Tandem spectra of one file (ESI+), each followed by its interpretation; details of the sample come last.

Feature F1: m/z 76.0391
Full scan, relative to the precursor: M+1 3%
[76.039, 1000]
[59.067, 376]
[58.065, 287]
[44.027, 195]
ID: Best ion formula, uncertain: C2H6NO2+. This scan alone may not settle the call. Eluted at 18.9 min. Energy setting: 50.

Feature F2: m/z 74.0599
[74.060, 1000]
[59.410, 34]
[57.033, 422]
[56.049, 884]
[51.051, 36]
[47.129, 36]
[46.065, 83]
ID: Likely formula C3H7NO ([M+H]+, ion C3H8NO+). Eluted at 18.9 min. Energy setting: 50.
Structure candidates for C3H7NO [M+H]+, most likely first: Aminoacetone, CC(=O)CN, p=39% | Propanamide, CCC(N)=O, p=9% | 2-aminoprop-2-en-1-ol, C=C(N)CO, p=3% | not listed, p=49%
Peak assignments: 74.060: C3H8NO+ precursor | 57.033: C3H5O+ | 56.049: C3H6N+ | 46.065: C2H8N+

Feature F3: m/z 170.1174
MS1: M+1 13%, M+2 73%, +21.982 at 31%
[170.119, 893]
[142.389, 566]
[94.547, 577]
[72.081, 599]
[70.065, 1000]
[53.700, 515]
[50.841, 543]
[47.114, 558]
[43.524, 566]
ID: Ion formula C9H16NO2+; adduct and structure open. Much of the strong signal is not assigned to this ion. Eluted at 18.9 min. Energy setting: 50.

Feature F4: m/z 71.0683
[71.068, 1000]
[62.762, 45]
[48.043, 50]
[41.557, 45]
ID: Best ion formula, uncertain: C4H8N+. What was isolated is the M+1 isotope of that ion. Eluted at 18.9 min. Energy setting: 50.

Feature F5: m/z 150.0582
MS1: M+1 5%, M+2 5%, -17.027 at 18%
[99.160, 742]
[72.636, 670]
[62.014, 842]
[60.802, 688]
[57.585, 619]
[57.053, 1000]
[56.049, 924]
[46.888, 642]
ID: Likely formula C5H11NO2S ([M+H]+, ion C5H12NO2S+). Much of the strong signal is not assigned to this ion. Eluted at 18.9 min. Energy setting: 50.

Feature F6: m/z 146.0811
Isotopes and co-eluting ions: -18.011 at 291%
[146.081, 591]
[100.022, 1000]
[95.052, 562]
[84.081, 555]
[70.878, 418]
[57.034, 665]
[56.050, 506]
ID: Best ion formula, uncertain: C6H12NO3+. Eluted at 18.9 min. Energy setting: 50.

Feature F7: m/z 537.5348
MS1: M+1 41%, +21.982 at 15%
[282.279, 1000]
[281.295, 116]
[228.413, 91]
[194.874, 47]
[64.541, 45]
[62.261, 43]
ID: [M+H]+ of C34H68N2O2; a weak lead is N-[2-(hexadecanoylamino)ethyl]hexadecanamide, CCCCCCCCCCCCCCCC(=O)NCCNC(=O)CCCCCCCCCCCCCCC or something close to it. Likely class: Fatty Acyls. Eluted at 19.0 min. Energy setting: 50.
Structure candidates for C34H68N2O2 [M+H]+, most likely first: N-[2-(hexadecanoylamino)ethyl]hexadecanamide, CCCCCCCCCCCCCCCC(=O)NCCNC(=O)CCCCCCCCCCCCCCC, p=56% | 2-hexyl-N-[2-(2-hexyldecanoylamino)ethyl]decanamide, CCCCCCCCC(CCCCCC)C(=O)NCCNC(=O)C(CCCCCC)CCCCCCCC, p=10% | not listed, p=34%
Peak assignments: 282.279: C18H36NO+ | 281.295: C18H37N2+

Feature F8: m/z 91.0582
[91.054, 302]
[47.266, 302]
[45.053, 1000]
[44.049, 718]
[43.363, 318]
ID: Ion formula C3H8NO2+; adduct and structure open. What was isolated is the M+1 isotope of that ion. Eluted at 19.0 min. Energy setting: 50.

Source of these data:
Source: Escherichia coli
Acquired on: Thermo Orbitrap Exploris 240
Material: culture supernatant
Time: 0 h
Treatment: untreated growth control
Strain: clinical isolate
Project: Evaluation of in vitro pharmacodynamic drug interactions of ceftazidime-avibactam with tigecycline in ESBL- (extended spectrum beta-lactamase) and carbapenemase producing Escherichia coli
